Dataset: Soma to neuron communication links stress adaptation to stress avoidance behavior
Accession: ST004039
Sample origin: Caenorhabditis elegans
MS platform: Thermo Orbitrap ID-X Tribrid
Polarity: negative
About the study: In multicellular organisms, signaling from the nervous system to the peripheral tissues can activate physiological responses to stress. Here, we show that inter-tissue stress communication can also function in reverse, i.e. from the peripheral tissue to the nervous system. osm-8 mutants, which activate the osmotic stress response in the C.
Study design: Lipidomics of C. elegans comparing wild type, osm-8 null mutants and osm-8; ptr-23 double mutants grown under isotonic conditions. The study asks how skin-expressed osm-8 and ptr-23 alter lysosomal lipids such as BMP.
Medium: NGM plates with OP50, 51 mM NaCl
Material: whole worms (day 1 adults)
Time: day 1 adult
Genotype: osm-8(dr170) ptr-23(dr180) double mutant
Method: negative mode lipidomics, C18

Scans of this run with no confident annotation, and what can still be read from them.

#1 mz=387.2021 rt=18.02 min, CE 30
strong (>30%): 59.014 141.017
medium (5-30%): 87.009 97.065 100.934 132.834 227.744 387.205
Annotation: Ion formula probably C19H31O8-. A better scan would help confirm this. Confidence 0.84. The spectrum may be mixed.

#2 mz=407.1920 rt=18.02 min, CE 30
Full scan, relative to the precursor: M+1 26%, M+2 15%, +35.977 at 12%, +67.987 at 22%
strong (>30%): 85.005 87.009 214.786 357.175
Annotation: Ion formula probably C18H31O10-.

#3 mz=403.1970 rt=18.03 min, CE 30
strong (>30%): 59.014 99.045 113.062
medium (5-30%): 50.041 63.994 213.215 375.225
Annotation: Ion formula probably C19H31O9-. Confidence 0.88. The spectrum may be mixed.

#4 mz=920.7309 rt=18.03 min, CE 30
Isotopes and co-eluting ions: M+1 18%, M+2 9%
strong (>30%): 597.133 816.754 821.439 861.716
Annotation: Ion formula probably C51H100NO12-. The selected precursor is its M+2 isotope peak.

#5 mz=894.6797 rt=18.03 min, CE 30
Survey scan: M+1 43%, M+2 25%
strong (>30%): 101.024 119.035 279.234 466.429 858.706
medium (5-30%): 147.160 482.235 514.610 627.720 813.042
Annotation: Losses from the precursor: HCl to 858.706.

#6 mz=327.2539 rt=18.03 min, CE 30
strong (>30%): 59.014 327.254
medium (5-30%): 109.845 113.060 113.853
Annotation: Composition C19H35O4-; not identified further. The spectrum may be mixed.

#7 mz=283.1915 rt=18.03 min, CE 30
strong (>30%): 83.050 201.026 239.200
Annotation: Composition C16H27O4-; not identified further. A better scan would help confirm this. The spectrum may be mixed.

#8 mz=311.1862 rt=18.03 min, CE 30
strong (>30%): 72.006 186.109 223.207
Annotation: Composition C17H27O5-; not identified further. A better scan would help confirm this. The spectrum may be mixed.

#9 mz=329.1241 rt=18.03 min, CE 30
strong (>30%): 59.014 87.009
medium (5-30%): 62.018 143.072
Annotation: Ion formula probably C15H21O8-. A better scan would help confirm this. Confidence 0.89. The spectrum may be mixed.

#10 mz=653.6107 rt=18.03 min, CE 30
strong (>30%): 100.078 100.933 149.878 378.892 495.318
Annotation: Ion formula probably C40H79N2O4-. The selected precursor is its M+2 isotope peak.

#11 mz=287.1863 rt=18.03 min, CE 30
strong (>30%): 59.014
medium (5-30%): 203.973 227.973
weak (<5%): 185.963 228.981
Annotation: Ion formula probably C15H27O5-. This ion alone may not settle the call. Confidence 0.90. The spectrum may be mixed.

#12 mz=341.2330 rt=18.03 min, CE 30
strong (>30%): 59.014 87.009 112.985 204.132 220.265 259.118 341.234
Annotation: Ion formula probably C19H33O5-. A better scan would help confirm this. Much of the strong signal is not assigned to this ion. The spectrum may be mixed.

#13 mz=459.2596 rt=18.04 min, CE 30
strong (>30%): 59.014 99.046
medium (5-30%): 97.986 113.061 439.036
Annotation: Ion formula probably C23H39O9-. A better scan would help confirm this. Confidence 0.71. The spectrum may be mixed.

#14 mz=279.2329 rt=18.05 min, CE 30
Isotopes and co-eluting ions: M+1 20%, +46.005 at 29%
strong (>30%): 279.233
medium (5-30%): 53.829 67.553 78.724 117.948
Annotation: Composition C18H31O2-; not identified further. Possibly formed in the source.

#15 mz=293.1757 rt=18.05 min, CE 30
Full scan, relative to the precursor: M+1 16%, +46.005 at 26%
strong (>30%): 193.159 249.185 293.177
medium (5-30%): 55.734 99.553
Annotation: Losses from the precursor: CO2 to 249.185. Likely formula C17H26O4 ([M-H]-, ion C17H25O4-). A better scan would help confirm this. Confidence 0.78.

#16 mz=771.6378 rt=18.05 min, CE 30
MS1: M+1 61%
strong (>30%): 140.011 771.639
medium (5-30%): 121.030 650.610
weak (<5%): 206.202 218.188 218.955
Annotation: A weak lead: PE-Cer 42:1;O2, C44H89N2O6P, [M-H]-. Confidence 0.64.

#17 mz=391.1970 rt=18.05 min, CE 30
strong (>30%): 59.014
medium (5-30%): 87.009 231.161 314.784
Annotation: Ion formula probably C18H31O9-. A better scan would help confirm this. Confidence 0.87. The spectrum may be mixed.

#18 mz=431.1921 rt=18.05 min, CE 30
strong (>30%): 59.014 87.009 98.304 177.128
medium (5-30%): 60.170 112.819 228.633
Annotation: Ion formula probably C20H31O10-. Confidence 0.90. The spectrum may be mixed.

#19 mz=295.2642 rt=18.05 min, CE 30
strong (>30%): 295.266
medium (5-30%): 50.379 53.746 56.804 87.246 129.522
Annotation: Ion formula probably C19H35O2-. Possibly formed in the source. The spectrum may be mixed.
